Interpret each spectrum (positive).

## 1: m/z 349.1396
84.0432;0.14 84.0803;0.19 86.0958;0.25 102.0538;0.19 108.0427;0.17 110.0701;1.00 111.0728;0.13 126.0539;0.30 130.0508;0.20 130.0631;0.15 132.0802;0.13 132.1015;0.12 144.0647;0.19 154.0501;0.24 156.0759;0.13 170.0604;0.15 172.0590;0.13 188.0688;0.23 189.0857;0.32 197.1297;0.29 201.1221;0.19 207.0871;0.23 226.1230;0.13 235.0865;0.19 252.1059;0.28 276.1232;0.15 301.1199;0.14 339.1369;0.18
The ion is C17H21N2O6+. This scan alone may not settle the call. Retention 1.9 min.

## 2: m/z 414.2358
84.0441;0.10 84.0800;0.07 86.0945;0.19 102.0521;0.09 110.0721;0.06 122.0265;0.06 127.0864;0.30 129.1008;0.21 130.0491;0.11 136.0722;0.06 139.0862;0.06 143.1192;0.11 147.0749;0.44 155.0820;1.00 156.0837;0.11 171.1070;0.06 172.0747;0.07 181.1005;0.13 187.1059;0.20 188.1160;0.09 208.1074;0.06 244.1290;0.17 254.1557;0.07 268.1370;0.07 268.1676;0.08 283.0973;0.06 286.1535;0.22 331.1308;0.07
Tentative composition C18H32N5O6+. This scan alone may not settle the call. (p = 0.78). Retention 1.8 min.
Candidates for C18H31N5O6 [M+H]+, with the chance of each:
- CC(C)CC(NC(=O)CNC(=O)C1CCCN1)C(=O)NC(CCC(N)=O)C(=O)O: 0.23
- none of these: 0.77
Peak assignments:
- 84.0441 C4H6NO+
- 84.0800 C5H10N+
- 110.0721 C5H8N3+
- 127.0864 C6H11N2O+
- 130.0491 C5H8NO3+
- 136.0722 C3H10N3O3+
- 139.0862 C7H11N2O+
- 155.0820 C7H11N2O2+
- 172.0747 C11H10NO+
- 181.1005 C14H13+
- 208.1074 C10H14N3O2+
- 244.1290 C10H18N3O4+ (loss of C8H14N2O2)
- 286.1535 C16H20N3O2+ (loss of C2H12N2O4)

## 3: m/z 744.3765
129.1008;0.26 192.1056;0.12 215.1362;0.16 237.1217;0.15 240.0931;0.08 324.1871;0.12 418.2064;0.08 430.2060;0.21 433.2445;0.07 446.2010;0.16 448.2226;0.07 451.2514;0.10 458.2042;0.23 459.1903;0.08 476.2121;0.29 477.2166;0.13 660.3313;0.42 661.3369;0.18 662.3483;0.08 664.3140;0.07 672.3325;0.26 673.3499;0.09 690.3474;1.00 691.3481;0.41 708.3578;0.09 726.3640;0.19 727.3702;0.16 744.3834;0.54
Precursor loses H2O to 726.3640, 3 H2O to 690.3474. Retention 2.0 min.

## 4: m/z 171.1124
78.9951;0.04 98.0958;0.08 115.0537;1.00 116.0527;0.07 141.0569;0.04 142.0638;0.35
Tentative composition C8H15N2O2+. Some main peaks are unassigned, so the spectrum may be mixed. Retention 2.0 min.

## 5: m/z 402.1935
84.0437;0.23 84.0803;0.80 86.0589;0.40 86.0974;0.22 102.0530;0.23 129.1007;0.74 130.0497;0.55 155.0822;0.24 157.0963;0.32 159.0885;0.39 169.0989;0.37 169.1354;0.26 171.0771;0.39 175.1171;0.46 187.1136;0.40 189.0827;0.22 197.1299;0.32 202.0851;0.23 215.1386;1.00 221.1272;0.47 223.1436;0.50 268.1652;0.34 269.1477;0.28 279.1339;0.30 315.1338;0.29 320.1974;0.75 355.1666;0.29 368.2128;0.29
Low-mass fragments fit 130.0497 C5H8NO3+, 84.0803 C5H10N+, 84.0437 C4H6NO+. Often a marker: 84.0803 (lysine or pipecolate immonium), 84.0437 (glutamate or glutamine fragment); isomers are possible. Retention 1.7 min.

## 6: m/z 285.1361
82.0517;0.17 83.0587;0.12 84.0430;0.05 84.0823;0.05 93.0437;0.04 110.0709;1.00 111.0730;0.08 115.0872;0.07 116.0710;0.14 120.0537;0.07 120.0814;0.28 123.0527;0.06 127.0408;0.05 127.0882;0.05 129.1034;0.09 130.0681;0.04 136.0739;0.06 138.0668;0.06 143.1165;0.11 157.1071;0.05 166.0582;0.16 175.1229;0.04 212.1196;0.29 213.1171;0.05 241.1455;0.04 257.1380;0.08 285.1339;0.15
[M+H]+ of C15H16N4O2; a weak lead is CYCLO(-HIS-PHE), O=C1NC(Cc2cnc[nH]2)C(=O)NC1Cc1ccccc1 or something close to it. (p = 0.59). Retention 1.9 min.
Candidates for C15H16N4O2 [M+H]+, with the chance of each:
- CYCLO(-HIS-PHE), O=C1NC(Cc2cnc[nH]2)C(=O)NC1Cc1ccccc1: 0.59
- none of these: 0.41
Peak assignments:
- 110.0709 C5H8N3+ (loss of C10H9NO2)
- 115.0872 C5H11N2O+ (loss of C10H6N2O)
- 116.0710 C5H10NO2+ (loss of C10H7N3)
- 120.0814 C8H10N+ (loss of C7H7N3O2)
- 138.0668 C6H8N3O+ (loss of C9H9NO)
- 175.1229 C11H15N2+ (loss of C4H2N2O2)
- 241.1455 C14H17N4+ (loss of CO2)
- 285.1339 C15H17N4O2+ (precursor)

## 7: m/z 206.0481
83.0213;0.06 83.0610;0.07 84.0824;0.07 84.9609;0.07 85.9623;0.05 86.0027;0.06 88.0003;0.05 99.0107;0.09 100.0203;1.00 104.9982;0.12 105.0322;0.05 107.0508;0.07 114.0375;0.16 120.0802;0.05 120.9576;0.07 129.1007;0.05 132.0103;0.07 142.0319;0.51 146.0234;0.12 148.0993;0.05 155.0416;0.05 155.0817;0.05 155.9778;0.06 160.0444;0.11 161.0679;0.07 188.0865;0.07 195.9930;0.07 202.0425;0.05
Ion C7H12NO4S+, likely [M+H]+ of C7H11NO4S; structure open. Retention 1.7 min.

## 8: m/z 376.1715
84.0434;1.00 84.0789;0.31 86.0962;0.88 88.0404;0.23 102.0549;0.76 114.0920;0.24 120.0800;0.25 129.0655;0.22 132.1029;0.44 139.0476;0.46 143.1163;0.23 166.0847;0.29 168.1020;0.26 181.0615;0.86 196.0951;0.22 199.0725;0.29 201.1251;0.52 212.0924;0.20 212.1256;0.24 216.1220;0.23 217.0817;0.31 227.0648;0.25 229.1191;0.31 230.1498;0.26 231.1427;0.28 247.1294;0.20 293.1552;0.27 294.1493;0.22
Tentative composition C15H26N3O8+. (p = 0.59). Retention 1.9 min.
Candidates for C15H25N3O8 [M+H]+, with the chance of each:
- Glu-Asp-Ile, CCC(C)C(NC(=O)C(CC(=O)O)NC(=O)C(N)CCC(=O)O)C(=O)O: 0.15
- Glu-Asp-Leu, CC(C)CC(NC(=O)C(CC(=O)O)NC(=O)C(N)CCC(=O)O)C(=O)O: 0.12
- Asp-Glu-Leu, CC(C)CC(NC(=O)C(CCC(=O)O)NC(=O)C(N)CC(=O)O)C(=O)O: 0.08
- Asp-Glu-Ile, CCC(C)C(NC(=O)C(CCC(=O)O)NC(=O)C(N)CC(=O)O)C(=O)O: 0.05
- none of these: 0.60
Peak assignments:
- 86.0962 C5H12N+
- 102.0549 C4H8NO2+
- 114.0920 C6H12NO+
- 120.0800 C8H10N+
- 129.0655 C5H9N2O2+
- 168.1020 C9H14NO2+
- 181.0615 C8H9N2O3+ (loss of C7H17NO5)
- 199.0725 C8H11N2O4+ (loss of C7H15NO4)
- 201.1251 C12H15N3+•
- 212.0924 C10H14NO4+ (loss of C5H12N2O4)
- 216.1220 C10H18NO4+ (loss of C5H8N2O4)
- 217.0817 C8H13N2O5+ (loss of C7H13NO3)
- 229.1191 C10H17N2O4+ (loss of C5H9NO4)
- 230.1498 C10H20N3O3+ (loss of C5H6O5)
- 247.1294 C10H19N2O5+ (loss of C5H7NO3)

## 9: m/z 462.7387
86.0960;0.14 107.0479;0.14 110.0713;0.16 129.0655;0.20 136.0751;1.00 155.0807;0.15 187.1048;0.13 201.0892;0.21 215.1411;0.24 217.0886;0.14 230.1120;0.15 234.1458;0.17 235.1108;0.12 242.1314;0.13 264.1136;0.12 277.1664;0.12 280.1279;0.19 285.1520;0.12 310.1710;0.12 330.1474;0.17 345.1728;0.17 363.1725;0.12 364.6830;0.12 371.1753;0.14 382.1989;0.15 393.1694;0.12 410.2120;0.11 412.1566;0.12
Low-mass fragments fit 129.0655 C5H9N2O2+, 86.0960 C5H12N+. Retention 1.7 min.

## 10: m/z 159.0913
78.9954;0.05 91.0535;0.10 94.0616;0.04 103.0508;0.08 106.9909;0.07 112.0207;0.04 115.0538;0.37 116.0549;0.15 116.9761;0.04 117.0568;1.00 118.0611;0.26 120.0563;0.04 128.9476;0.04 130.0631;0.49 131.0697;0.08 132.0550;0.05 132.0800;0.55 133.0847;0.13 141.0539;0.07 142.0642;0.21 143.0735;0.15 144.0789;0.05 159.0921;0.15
Ion C10H11N2+, likely [M+H]+ of C10H10N2; structure open. This scan alone may not settle the call. (p = 0.88). Retention 1.9 min.
Candidates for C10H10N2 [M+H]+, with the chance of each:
- 1,2,3,4-tetrahydropyrrolo[2,3-b]indole, c1ccc2c3c([nH]c2c1)NCC3: 0.35
- 3-(aziridin-2-yl)-1H-indole, c1ccc2c(C3CN3)c[nH]c2c1: 0.13
- 2-(1H-indol-3-yl)ethanimine, N=CCc1c[nH]c2ccccc12: 0.07
- none of these: 0.45
Peak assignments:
- 91.0535 C7H7+ (loss of C3H4N2)
- 115.0538 C9H7+ (loss of CH4N2)
- 117.0568 C8H7N+•
- 132.0800 C9H10N+ (loss of HCN)
- 142.0642 C10H8N+ (loss of NH3)
- 143.0735 C10H9N+•
- 159.0921 C10H11N2+ (precursor)

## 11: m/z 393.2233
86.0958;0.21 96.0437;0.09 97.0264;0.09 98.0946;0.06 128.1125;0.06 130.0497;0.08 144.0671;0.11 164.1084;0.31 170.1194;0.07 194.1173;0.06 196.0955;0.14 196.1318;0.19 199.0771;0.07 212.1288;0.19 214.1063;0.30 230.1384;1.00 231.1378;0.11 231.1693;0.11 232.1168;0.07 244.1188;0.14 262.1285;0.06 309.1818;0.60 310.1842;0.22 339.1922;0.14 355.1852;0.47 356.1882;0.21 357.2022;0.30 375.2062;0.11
Tentative composition C17H33N2O8+. (p = 0.65). Retention 1.7 min.
Peak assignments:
- 86.0958 C5H12N+
- 96.0437 C5H6NO+
- 130.0497 C5H8NO3+
- 194.1173 C11H16NO2+ (loss of C6H17NO6)
- 212.1288 C11H18NO3+ (loss of C6H15NO5)
- 214.1063 C10H16NO4+ (loss of C7H17NO4)
- 230.1384 C11H20NO4+ (loss of C6H13NO4)
- 231.1378 C15H19O2+ (loss of C2H14N2O6)
- 231.1693 C11H23N2O3+ (loss of C6H10O5)
- 232.1168 C10H18NO5+ (loss of C7H15NO3)
- 244.1188 C11H18NO5+ (loss of C6H15NO3)
- 262.1285 C11H20NO6+ (loss of C6H13NO2)
- 309.1818 C16H25N2O4+ (loss of CH8O4)
- 339.1922 C17H27N2O5+ (loss of 3 H2O)
- 357.2022 C17H29N2O6+ (loss of 2 H2O)

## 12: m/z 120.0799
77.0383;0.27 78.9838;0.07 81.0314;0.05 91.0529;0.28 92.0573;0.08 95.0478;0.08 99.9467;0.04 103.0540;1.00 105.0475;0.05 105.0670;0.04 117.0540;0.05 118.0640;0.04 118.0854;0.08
Precursor loses NH3 to 103.0540. Low-mass fragments fit 103.0540 C8H7+, 77.0383 C6H5+. Retention 1.8 min.

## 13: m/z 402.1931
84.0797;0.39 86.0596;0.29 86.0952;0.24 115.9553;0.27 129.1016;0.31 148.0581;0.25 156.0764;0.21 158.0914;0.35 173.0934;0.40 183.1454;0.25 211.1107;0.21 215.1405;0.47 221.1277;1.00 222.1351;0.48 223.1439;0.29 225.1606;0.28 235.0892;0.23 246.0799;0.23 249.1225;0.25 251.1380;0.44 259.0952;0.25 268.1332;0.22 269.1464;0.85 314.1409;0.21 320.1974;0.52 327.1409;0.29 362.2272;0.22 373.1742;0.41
Low-mass fragments fit 158.0914 C6H12N3O2+, 156.0764 C6H10N3O2+, 86.0596 C4H8NO+. Retention 1.7 min.

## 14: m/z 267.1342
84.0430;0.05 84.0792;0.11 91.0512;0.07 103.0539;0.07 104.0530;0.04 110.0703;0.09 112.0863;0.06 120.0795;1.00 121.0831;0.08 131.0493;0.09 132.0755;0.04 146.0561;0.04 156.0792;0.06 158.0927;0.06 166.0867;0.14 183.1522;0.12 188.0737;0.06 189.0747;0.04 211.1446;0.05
Ion C13H19N2O4+, likely [M+H]+ of C13H18N2O4; structure open. Retention 2.0 min.

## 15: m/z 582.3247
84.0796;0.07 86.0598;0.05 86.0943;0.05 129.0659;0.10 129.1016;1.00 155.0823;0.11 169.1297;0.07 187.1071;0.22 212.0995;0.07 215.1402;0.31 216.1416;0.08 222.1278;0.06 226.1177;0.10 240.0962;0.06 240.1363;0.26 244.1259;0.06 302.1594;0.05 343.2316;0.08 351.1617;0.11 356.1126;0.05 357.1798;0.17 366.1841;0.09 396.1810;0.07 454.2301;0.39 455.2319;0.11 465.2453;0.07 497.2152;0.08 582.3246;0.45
Ion C26H44N7O8+, likely [M+H]+ of C26H43N7O8; structure open. (p = 0.80). Retention 1.8 min.
Candidates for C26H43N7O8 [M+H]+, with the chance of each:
- CC(C)C(NC(=O)C1CCCN1C(=O)C(CCCCN)NC(=O)C(CCC(N)=O)NC(=O)C1CCC(=O)N1)C(=O)O (in silico): 0.14
- none of these: 0.86
Peak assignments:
- 86.0598 C4H8NO+
- 129.0659 C5H9N2O2+
- 129.1016 C6H13N2O+
- 155.0823 C7H11N2O2+
- 187.1071 C8H15N2O3+
- 215.1402 C10H19N2O3+
- 222.1278 C16H16N+
- 226.1177 C10H16N3O3+
- 244.1259 C5H18N5O6+
- 343.2316 C11H31N6O6+
- 351.1617 C11H23N6O7+
- 357.1798 C20H25N2O4+
- 454.2301 C20H32N5O7+ (loss of C6H12N2O)
- 465.2453 C21H33N6O6+ (loss of C5H11NO2)
- 582.3246 C26H44N7O8+ (precursor)

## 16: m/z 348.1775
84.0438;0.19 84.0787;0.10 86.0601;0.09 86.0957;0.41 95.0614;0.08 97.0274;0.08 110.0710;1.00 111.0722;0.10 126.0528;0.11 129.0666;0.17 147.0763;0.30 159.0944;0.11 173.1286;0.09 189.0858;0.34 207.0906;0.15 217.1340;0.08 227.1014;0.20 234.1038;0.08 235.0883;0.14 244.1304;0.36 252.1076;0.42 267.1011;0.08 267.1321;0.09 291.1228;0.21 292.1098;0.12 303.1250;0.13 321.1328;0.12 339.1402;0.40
Tentative composition C14H26N3O7+. This scan alone may not settle the call. (p = 0.75). Retention 1.8 min.
Peak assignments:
- 84.0438 C4H6NO+
- 86.0601 C4H8NO+
- 86.0957 C5H12N+
- 110.0710 C5H8N3+
- 129.0666 C5H9N2O2+
- 147.0763 C5H11N2O3+
- 173.1286 C8H17N2O2+ (loss of C6H9NO5)
- 217.1340 C13H17N2O+ (loss of CH9NO6)
- 227.1014 C10H15N2O4+ (loss of C4H11NO3)
- 252.1076 C9H18NO7+ (loss of C5H8N2)

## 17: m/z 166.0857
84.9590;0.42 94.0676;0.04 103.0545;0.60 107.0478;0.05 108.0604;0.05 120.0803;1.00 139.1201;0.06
[M+H]+ of C9H11NO2, probably Phenylalanine, NC(Cc1ccccc1)C(=O)O. Class: Carboxylic acids and derivatives. This scan alone may not settle the call. (p = 0.85). Retention 1.8 min.
Candidates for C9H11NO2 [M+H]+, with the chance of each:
- Phenylalanine, NC(Cc1ccccc1)C(=O)O: 0.85
- none of these: 0.15
Peak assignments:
- 103.0545 C8H7+ (loss of CH5NO2)
- 120.0803 C8H10N+ phenylalanine immonium

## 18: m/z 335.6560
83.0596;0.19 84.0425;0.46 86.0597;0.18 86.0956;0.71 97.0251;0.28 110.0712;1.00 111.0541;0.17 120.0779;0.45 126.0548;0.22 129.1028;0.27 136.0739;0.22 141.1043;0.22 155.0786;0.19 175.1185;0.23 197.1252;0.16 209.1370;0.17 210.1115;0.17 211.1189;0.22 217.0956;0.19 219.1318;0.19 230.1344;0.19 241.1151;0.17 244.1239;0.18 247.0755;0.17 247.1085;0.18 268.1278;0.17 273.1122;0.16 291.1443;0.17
Low-mass fragments fit 129.1028 C6H13N2O+, 86.0956 C5H12N+, 86.0597 C4H8NO+, 83.0596 C4H7N2+. Often a marker: 86.0956 (leucine or isoleucine immonium); isomers are possible. Retention 1.7 min.

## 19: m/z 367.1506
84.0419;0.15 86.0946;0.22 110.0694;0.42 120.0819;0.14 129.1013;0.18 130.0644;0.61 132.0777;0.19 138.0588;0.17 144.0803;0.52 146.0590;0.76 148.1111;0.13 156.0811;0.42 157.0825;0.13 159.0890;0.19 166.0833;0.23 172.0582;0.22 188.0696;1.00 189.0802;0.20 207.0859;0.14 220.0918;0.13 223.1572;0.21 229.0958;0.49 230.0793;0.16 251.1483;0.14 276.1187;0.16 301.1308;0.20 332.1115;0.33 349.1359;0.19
Ion C17H23N2O7+, likely [M+H]+ of C17H22N2O7; structure open. (p = 0.79). Retention 1.8 min.
Candidates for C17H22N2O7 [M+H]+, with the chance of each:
- 1-beta-D-Glucopyranosyl-L-tryptophan, NC(Cc1cn(C2OC(CO)C(O)C(O)C2O)c2ccccc12)C(=O)O: 0.07
- N-(1-Deoxy-1-fructosyl)tryptophan, O=C(O)C(Cc1c[nH]c2ccccc12)NCC1(O)OC(CO)C(O)C1O: 0.03
- none of these: 0.90
Peak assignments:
- 129.1013 C6H13N2O+
- 130.0644 C9H8N+
- 144.0803 C10H10N+
- 146.0590 C9H8NO+
- 148.1111 C10H14N+
- 156.0811 C11H10N+
- 188.0696 C11H10NO2+ (loss of C6H13NO5)
- 207.0859 C8H15O6+ (loss of C9H8N2O)
- 223.1572 C13H21NO2+•
- 229.0958 C13H13N2O2+ (loss of C4H10O5)
- 230.0793 C10H14O6+•
- 332.1115 C17H18NO6+ (loss of H2O + NH3)

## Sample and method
Source: Pseudopropionibacterium propionicum
Instrument: maXis
Study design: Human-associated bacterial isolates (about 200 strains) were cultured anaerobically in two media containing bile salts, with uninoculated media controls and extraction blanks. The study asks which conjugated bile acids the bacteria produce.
Sample metadata: time: 72 h anaerobic incubation; method: polar C18 reverse phase, positive ESI, maXis Q-ToF; medium: reinforced clostridial medium with bile salts; strain: Propionibacterium propionicum F0230; material: bacterial culture; extract: methanol
Project: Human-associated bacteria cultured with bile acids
